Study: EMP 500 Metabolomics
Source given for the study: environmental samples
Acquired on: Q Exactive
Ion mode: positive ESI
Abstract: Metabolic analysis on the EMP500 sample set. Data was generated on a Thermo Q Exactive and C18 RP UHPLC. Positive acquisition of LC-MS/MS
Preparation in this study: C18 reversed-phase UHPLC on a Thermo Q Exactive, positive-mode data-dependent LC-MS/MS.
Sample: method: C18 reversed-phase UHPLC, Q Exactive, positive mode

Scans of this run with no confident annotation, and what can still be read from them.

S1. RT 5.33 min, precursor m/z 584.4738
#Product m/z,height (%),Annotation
538.540,4,
371.227,25,C16H35O9+
299.306,4,
283.281,24,
282.278,17,C18H36NO+
177.113,19,C8H17O4+
133.086,65,C6H13O3+
89.060,100,C4H9O2+
80.948,7,
73.029,11,C3H5O2+
-> Tentatively CCCCCCCCCCCCCCOCCOCCOCCOCCOCCOCCOCCOCCO or a related isomer (C30H62O9, [M+NH4]+). Class: Organooxygen compounds.
Possible structures for C30H62O9 [M+NH4]+ (probability): CCCCCCCCCCCCCCOCCOCCOCCOCCOCCOCCOCCOCCO 0.55; CCCCCCCCCCCCOCC(C)OCC(C)OCCOCCOCCOCCOCCOCCO 0.06; other 0.39

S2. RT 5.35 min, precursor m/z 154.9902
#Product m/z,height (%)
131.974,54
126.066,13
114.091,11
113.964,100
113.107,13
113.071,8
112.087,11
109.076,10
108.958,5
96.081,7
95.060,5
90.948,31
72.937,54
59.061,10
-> Reads as inorganic or metal-containing ion.

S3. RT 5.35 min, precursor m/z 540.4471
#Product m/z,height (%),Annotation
327.200,41,C14H31O8+
284.287,5,
177.112,20,
133.086,83,
89.060,100,
80.948,9,
73.029,10,C3H5O2+
-> Tentatively CCCCCCCCCCCCCCOCCOCCOCCOCCOCCOCCOCCO or a related isomer (C28H58O8, [M+NH4]+). Class: Organooxygen compounds.
Possible structures for C28H58O8 [M+NH4]+ (probability): CCCCCCCCCCCCCCOCCOCCOCCOCCOCCOCCOCCO 0.60; other 0.40

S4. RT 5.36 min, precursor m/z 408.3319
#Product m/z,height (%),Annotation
363.312,18,C20H43O5+ (CH3NO lost)
195.123,79,C8H19O5+
177.112,15,
151.097,4,C6H15O4+
133.086,44,
107.070,9,C4H11O3+
89.060,100,
85.101,14,C6H13+
80.948,4,
73.029,53,C3H5O2+
71.086,19,C5H11+
57.070,19,C4H9+
-> [M+NH4]+ of C21H42O6; probably 2-[2-[2-(2-dodecoxyethoxy)ethoxy]ethoxy]ethyl formate, CCCCCCCCCCCCOCCOCCOCCOCCOC=O or a near isomer. Class: Carboxylic acids and derivatives.
Possible structures for C21H42O6 [M+NH4]+ (probability): 2-[2-[2-(2-dodecoxyethoxy)ethoxy]ethoxy]ethyl formate, CCCCCCCCCCCCOCCOCCOCCOCCOC=O 0.70; other 0.30

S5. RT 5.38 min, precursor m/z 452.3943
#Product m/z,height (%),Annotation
239.149,71,C10H23O6+
195.124,6,C8H19O5+
177.112,12,
133.086,66,
89.060,100,
80.948,8,
73.029,6,C3H5O2+
57.071,9,C4H9+
-> [M+NH4]+ of C24H50O6; probably CCCCCCCCCCCCCCOCCOCCOCCOCCOCCO or a near isomer. Class: Organooxygen compounds.
Possible structures for C24H50O6 [M+NH4]+ (probability): CCCCCCCCCCCCCCOCCOCCOCCOCCOCCO 0.74; other 0.26

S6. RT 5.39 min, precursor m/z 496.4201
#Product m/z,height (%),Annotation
466.390,5,
435.323,4,
283.174,39,C12H27O7+
252.908,5,
177.113,9,
133.086,56,
89.060,100,
85.102,5,C6H13+
80.948,4,
73.029,7,C3H5O2+
71.086,9,C5H11+
-> Likely formula C26H54O7 ([M+NH4]+, ion C26H58NO7+).
Possible structures for C26H54O7 [M+NH4]+ (probability): 3,6,9,12,15,18-Hexaoxadotriacontan-1-ol, CCCCCCCCCCCCCCOCCOCCOCCOCCOCCOCCO 0.30; CCCCCCCCCCCCC(C)OCCOCCOCCOCCOCCOCCO (in silico) 0.07; other 0.63

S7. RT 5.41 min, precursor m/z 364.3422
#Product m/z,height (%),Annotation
151.097,100,C6H15O4+
133.086,15,
107.070,7,C4H11O3+
89.060,95,
85.101,4,C6H13+
73.029,24,C3H5O2+
71.086,5,C5H11+
57.070,7,C4H9+
-> Tentatively 2-[2-(2-tetradecoxyethoxy)ethoxy]ethanol, CCCCCCCCCCCCCCOCCOCCOCCO or a related isomer (C20H42O4, [M+NH4]+). Class: Organooxygen compounds.
Possible structures for C20H42O4 [M+NH4]+ (probability): 2-[2-(2-tetradecoxyethoxy)ethoxy]ethanol, CCCCCCCCCCCCCCOCCOCCOCCO 0.51; 2-[2-(2-tetradecan-2-yloxyethoxy)ethoxy]ethanol, CCCCCCCCCCCCC(C)OCCOCCOCCO 0.05; other 0.44

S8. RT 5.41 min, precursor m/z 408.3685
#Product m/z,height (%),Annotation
195.123,89,C8H19O5+
177.112,8,
151.097,5,C6H15O4+
133.086,42,
107.070,10,C4H11O3+
89.060,100,
73.029,11,C3H5O2+
71.086,12,C5H11+
57.070,13,C4H9+
-> Tentatively 2-[2-[2-(2-tetradecoxyethoxy)ethoxy]ethoxy]ethanol, CCCCCCCCCCCCCCOCCOCCOCCOCCO or a related isomer (C22H46O5, [M+NH4]+). Class: Organooxygen compounds.
Possible structures for C22H46O5 [M+NH4]+ (probability): 2-[2-[2-(2-tetradecoxyethoxy)ethoxy]ethoxy]ethanol, CCCCCCCCCCCCCCOCCOCCOCCOCCO 0.63; other 0.37

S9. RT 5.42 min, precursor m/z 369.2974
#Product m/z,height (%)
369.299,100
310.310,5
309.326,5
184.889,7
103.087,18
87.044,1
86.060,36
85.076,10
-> Ion formula probably C20H42NaO4+. Another ion of the same compound would help confirm this.

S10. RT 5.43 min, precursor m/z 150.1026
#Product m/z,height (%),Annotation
150.103,100,C8H12N3+ (precursor)
134.071,6,C7H8N3+ (CH4 lost)
133.076,23,C8H9N2+ (NH3 lost)
131.974,4,
123.091,8,C7H11N2+ (HCN lost)
113.964,12,
110.084,26,
110.072,4,C5H8N3+ (C3H4 lost)
110.060,9,
109.076,38,C6H9N2+ (C2H3N lost)
96.009,4,
89.060,9,
87.004,44,
68.050,4,C4H6N+ (C4H6N2 lost)
-> Composition C8H12N3+; not identified further.

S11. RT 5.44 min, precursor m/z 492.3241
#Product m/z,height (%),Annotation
475.296,13,C28H44O4P+ (NH3 lost)
420.240,6,
419.235,42,C24H36O4P+ (C4H11N lost)
364.176,11,
363.172,100,C20H28O4P+
307.109,61,C16H20O4P+
251.047,47,C12H12O4P+
57.070,10,C4H9+
-> Tentatively bis(2,4-ditert-butylphenyl) hydrogen phosphate, CC(C)(C)c1ccc(OP(=O)(O)Oc2ccc(C(C)(C)C)cc2C(C)(C)C)c(C(C)(C)C)c1 (C28H43O4P, [M+NH4]+). Class: Organic phosphoric acids and derivatives.
Possible structures for C28H43O4P [M+NH4]+ (probability): bis(2,4-ditert-butylphenyl) hydrogen phosphate, CC(C)(C)c1ccc(OP(=O)(O)Oc2ccc(C(C)(C)C)cc2C(C)(C)C)c(C(C)(C)C)c1 0.64; bis(2,6-ditert-butylphenyl) hydrogen phosphate, CC(C)(C)c1cccc(C(C)(C)C)c1OP(=O)(O)Oc1c(C(C)(C)C)cccc1C(C)(C)C 0.04; bis(3,5-ditert-butylphenyl) hydrogen phosphate, CC(C)(C)c1cc(OP(=O)(O)Oc2cc(C(C)(C)C)cc(C(C)(C)C)c2)cc(C(C)(C)C)c1 0.03; other 0.29

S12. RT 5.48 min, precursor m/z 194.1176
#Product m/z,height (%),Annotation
194.118,100,C11H16NO2+ (precursor)
136.048,2,
135.044,51,C8H7O2+ (C3H9N lost)
107.049,3,C7H7O+ (C4H9NO lost)
58.066,18,C3H8N+
-> Likely formula C11H16NO2 ([M]+, ion C11H16NO2+).
Possible structures for C11H16NO2 [M]+ (probability): (4-carboxyphenyl)methyl-trimethylazanium, C[N+](C)(C)Cc1ccc(C(=O)O)cc1 0.57; (3-carboxyphenyl)methyl-trimethylazanium, C[N+](C)(C)Cc1cccc(C(=O)O)c1 0.06; other 0.37

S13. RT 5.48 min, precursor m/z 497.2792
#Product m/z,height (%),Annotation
497.280,100,C24H41N4O5S+ (precursor)
441.216,21,C20H33N4O5S+ (C4H8 lost)
411.252,2,
274.186,1,
252.123,2,C13H18NO4+
234.113,8,C13H16NO3+
139.840,1,
89.060,3,
67.033,1,
57.070,5,C4H9+
-> Tentatively Cc1c(C)c(S(=O)(=O)NC(N)=NCCCC(N)C(=O)OC(C)(C)C)c(C)c2c1OC(C)(C)CC2 (C24H40N4O5S, [M+H]+). A better scan would help confirm this.
Possible structures for C24H40N4O5S [M+H]+ (probability): Cc1c(C)c(S(=O)(=O)NC(N)=NCCCC(N)C(=O)OC(C)(C)C)c(C)c2c1OC(C)(C)CC2 0.50; other 0.50

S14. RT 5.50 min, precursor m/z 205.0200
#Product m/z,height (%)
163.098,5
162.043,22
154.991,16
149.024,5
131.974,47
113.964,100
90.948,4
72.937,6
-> Reads as inorganic or metal-containing ion.

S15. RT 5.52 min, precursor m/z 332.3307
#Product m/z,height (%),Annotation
332.331,100,C23H42N+ (precursor)
314.084,5,
249.877,3,
240.269,29,C16H34N+ (C7H8 lost)
149.060,3,
91.054,62,C7H7+
80.948,4,
65.029,3,
63.974,3,
58.066,21,C3H8N+
-> [M]+ of C23H42N; probably Benzyl-dimethyl-tetradecylammonium, CCCCCCCCCCCCCC[N+](C)(C)Cc1ccccc1 or a near isomer. Class: Benzene and substituted derivatives.
Possible structures for C23H42N [M]+ (probability): Benzyl-dimethyl-tetradecylammonium, CCCCCCCCCCCCCC[N+](C)(C)Cc1ccccc1 0.85; other 0.15

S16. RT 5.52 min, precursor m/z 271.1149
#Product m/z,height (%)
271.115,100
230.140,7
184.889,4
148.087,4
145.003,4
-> Reads as inorganic or metal-containing ion. A better scan would help confirm this.

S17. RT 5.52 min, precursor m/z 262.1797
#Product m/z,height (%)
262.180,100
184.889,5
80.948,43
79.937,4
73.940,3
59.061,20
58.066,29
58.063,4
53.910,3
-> Ion formula probably C16H24NO2+. A better scan would help confirm this.

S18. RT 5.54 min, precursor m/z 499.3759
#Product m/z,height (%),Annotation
366.261,5,
317.720,4,
310.201,18,C17H28NO4+
254.139,100,C13H20NO4+
236.128,79,C13H18NO3+
218.117,7,C13H16NO2+
209.116,5,
208.134,18,C12H18NO2+
190.123,22,C12H16NO+
163.112,14,C11H15O+
101.071,6,C4H9N2O+
71.086,9,C5H11+
57.070,6,C4H9+
-> Ion formula probably C27H51N2O6+.

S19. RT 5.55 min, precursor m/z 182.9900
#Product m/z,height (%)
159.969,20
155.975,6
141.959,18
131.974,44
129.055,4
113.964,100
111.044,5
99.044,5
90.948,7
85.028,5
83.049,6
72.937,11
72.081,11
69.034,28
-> Reads as inorganic or metal-containing ion. A better scan would help confirm this.

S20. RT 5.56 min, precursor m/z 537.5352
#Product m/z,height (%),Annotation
537.537,4,C34H69N2O2+ (precursor)
299.305,23,C18H39N2O+
283.282,10,
282.279,100,C18H36NO+
281.295,29,C18H37N2+
-> Tentatively N-[2-(hexadecanoylamino)ethyl]hexadecanamide, CCCCCCCCCCCCCCCC(=O)NCCNC(=O)CCCCCCCCCCCCCCC or a related isomer (C34H68N2O2, [M+H]+). Class: Fatty Acyls.
Possible structures for C34H68N2O2 [M+H]+ (probability): N-[2-(hexadecanoylamino)ethyl]hexadecanamide, CCCCCCCCCCCCCCCC(=O)NCCNC(=O)CCCCCCCCCCCCCCC 0.68; other 0.32

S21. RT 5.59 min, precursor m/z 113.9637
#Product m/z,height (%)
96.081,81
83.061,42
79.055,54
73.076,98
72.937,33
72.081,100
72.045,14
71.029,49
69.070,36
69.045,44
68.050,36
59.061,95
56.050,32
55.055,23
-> Formula: undetermined. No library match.

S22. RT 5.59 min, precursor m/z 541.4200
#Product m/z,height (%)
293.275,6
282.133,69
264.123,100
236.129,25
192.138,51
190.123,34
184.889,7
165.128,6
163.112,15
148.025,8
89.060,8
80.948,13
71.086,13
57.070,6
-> Fragments with one fitting formula: 163.112 C11H15O+, 89.060 C4H9O2+, 71.086 C5H11+, 57.070 C4H9+. Ranked ion formulas (unconfirmed): C30H57N2O6+ (score 0.21, explains 68%). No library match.

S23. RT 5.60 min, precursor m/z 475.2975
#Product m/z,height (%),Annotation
419.235,17,C24H36O4P+ (C4H8 lost)
363.172,100,C20H28O4P+
307.109,68,C16H20O4P+
251.047,69,C12H12O4P+
80.948,5,
57.070,19,C4H9+
-> Tentatively bis(2,4-ditert-butylphenyl) hydrogen phosphate, CC(C)(C)c1ccc(OP(=O)(O)Oc2ccc(C(C)(C)C)cc2C(C)(C)C)c(C(C)(C)C)c1 (C28H43O4P, [M+H]+). Class: Organic phosphoric acids and derivatives.
Possible structures for C28H43O4P [M+H]+ (probability): bis(2,4-ditert-butylphenyl) hydrogen phosphate, CC(C)(C)c1ccc(OP(=O)(O)Oc2ccc(C(C)(C)C)cc2C(C)(C)C)c(C(C)(C)C)c1 0.58; other 0.42

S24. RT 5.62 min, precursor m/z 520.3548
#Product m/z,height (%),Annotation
492.408,6,
475.300,11,
464.926,6,
419.236,37,C24H36O4P+
363.172,100,C20H28O4P+
307.109,52,C16H20O4P+
251.048,46,C12H12O4P+
176.067,5,
174.127,7,C12H16N+
93.125,6,
57.070,13,C4H9+
-> Tentatively bis(2,4-ditert-butylphenyl) ethyl phosphate, CCOP(=O)(Oc1ccc(C(C)(C)C)cc1C(C)(C)C)Oc1ccc(C(C)(C)C)cc1C(C)(C)C (C30H47O4P, [M+NH4]+).
Possible structures for C30H47O4P [M+NH4]+ (probability): bis(2,4-ditert-butylphenyl) ethyl phosphate, CCOP(=O)(Oc1ccc(C(C)(C)C)cc1C(C)(C)C)Oc1ccc(C(C)(C)C)cc1C(C)(C)C 0.63; other 0.37

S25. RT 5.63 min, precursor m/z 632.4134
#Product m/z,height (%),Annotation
632.412,100,C34H59NNaO8+ (precursor)
572.391,13,C32H55NNaO6+ (C2H4O2 lost)
460.266,26,C24H39NNaO6+
359.099,7,
64.978,9,
54.014,5,
-> Ion formula probably C34H59NNaO8+.

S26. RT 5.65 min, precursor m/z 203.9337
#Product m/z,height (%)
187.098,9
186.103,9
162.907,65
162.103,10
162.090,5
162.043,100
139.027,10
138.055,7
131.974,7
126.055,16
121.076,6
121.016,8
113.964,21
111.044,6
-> Formula: undetermined. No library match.

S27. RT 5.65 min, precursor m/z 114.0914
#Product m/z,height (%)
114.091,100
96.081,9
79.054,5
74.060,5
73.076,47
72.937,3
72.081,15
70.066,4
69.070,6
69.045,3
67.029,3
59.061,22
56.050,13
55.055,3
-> Likely formula C6H11NO ([M+H]+, ion C6H12NO+).

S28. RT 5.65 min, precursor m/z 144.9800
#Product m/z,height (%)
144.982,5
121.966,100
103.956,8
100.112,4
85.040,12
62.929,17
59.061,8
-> Reads as inorganic or metal-containing ion. A better scan would help confirm this.

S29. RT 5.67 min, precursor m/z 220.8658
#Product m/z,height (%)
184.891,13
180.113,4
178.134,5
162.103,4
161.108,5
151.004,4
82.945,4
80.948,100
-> Reads as inorganic or metal-containing ion.
